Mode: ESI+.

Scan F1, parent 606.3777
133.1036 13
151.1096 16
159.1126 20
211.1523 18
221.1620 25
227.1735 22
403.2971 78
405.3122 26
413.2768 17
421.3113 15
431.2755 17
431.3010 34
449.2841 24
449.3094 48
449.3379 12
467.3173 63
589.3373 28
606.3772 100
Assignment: Best ion formula, uncertain: C37H52NO6+. Another ion of the same compound would help confirm this. (p = 0.71). Retention time: 7.9 min.
Peak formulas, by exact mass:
  606.3772: C37H52NO6+ (precursor)
  467.3173: C30H43O4+
  449.3379: C31H45O2+
  449.3094: C30H41O3+
  431.2755: C26H39O5+
  421.3113: C29H41O2+
  405.3122: C29H41O+
  403.2971: C29H39O+

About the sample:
Source given for the study: unidentified soil organisms
Mass spectrometer: TripleTOF 5600
Method: positive mode, TripleTOF 5600
Material: soil
Dataset: Nitrogen deposition soil samples
